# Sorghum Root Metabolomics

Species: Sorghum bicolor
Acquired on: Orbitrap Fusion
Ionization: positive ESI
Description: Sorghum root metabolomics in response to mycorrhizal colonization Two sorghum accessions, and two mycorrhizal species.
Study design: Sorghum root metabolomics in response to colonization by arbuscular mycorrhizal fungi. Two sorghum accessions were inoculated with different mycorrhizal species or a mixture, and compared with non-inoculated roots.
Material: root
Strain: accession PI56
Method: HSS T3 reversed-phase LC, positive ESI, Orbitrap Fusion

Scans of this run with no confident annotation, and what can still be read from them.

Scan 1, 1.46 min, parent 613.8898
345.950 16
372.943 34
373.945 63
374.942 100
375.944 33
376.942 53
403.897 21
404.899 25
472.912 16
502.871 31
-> Likely inorganic or metal-containing ion. (p = 0.80)

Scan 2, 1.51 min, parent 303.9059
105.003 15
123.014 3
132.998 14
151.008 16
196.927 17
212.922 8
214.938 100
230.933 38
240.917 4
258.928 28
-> Likely inorganic or metal-containing ion. (p = 0.80)

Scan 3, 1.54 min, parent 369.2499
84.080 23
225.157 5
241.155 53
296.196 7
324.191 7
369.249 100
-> Best ion formula, uncertain: C18H33N4O4+. (p = 0.50).
Assigned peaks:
  84.080 C5H10N+
  241.155 C12H21N2O3+
  296.196 C15H26N3O3+ (C3H7NO lost)
  324.191 C16H26N3O4+ (C2H7N lost)
  369.249 precursor
Possible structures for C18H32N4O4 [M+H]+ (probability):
  CCOC(=O)C1CCCN1C(=O)C1CCCN1C(=O)C(N)CCCCN (in silico): 12%
  none of these: 88%

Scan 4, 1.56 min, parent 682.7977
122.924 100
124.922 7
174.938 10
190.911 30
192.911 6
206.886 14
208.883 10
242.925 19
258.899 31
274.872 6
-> Likely inorganic or metal-containing ion. (p = 0.80)

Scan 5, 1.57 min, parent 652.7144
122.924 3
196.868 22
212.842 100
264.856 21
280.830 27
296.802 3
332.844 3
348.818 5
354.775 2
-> Likely inorganic or metal-containing ion. (p = 0.80)

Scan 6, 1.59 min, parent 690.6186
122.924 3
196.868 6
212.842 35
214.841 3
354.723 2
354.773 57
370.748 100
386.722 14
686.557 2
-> Likely inorganic or metal-containing ion. (p = 0.65)

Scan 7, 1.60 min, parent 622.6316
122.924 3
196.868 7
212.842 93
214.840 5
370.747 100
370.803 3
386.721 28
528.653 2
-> Likely inorganic or metal-containing ion. (p = 0.65)

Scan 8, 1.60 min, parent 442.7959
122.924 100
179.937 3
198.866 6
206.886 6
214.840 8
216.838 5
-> Likely inorganic or metal-containing ion. (p = 0.80)

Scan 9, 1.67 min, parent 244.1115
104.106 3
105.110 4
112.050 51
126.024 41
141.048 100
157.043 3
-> Tentatively S-methyl-ergothioneine, CSc1ncc(CC(C(=O)[O-])[N+](C)(C)C)[nH]1 (C10H17N3O2S, [M+H]+). Class: Carboxylic acids and derivatives. (p = 0.68).
Assigned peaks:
  112.050 C4H6N3O+
  126.024 C5H6N2S+•
  141.048 C6H9N2S+
Possible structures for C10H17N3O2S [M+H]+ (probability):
  S-methyl-ergothioneine, CSc1ncc(CC(C(=O)[O-])[N+](C)(C)C)[nH]1: 68%
  none of these: 32%

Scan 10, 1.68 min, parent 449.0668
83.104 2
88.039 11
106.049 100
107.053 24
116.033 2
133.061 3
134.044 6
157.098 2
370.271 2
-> Low-mass fragments fit 106.049 C3H8NO3+, 88.039 C3H6NO2+.

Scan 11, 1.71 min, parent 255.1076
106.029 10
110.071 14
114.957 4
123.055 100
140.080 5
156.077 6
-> Low-mass fragments fit 123.055 C6H7N2O+, 110.071 C5H8N3+.

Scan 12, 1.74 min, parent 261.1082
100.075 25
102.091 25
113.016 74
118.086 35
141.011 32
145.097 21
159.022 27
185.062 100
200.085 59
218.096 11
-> Low-mass fragments fit 145.097 C6H13N2O2+, 118.086 C5H12NO2+, 102.091 C5H12NO+, 100.075 C5H10NO+.

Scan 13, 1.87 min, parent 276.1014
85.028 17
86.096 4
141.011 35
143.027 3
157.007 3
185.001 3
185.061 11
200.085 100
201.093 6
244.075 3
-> Best ion formula, uncertain: C10H18N3O4S+. (p = 0.59).
Assigned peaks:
  85.028 C4H5O2+
  86.096 C5H12N+
  141.011 C5H5N2OS+
  185.061 C9H13O2S+ (CH5N3O2 lost)
  200.085 C8H14N3OS+ (C2H4O3 lost)

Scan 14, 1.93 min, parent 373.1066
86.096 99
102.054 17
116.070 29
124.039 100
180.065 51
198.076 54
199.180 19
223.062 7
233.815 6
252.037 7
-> Best ion formula, uncertain: C15H21N2O7S+. This ion alone may not settle the call. (p = 0.88).
Assigned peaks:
  86.096 C5H12N+
  102.054 C4H8NO2+
  116.070 C5H10NO2+
  124.039 C6H6NO2+
  180.065 C9H10NO3+
  198.076 C9H12NO4+

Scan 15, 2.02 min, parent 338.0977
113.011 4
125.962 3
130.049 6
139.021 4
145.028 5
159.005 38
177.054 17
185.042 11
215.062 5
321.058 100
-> Tentative formulas, best first: C10H22NNaO8P+, score 0.69. Top candidate: [M+Na]+ of C10H22NO8P. Under C10H22NNaO8P+: fragment formulas: 185.042 C6H10NaO5+, 177.054 C10H9O3+, 145.028 C9H5O2+, 130.049 C5H8NO3+.
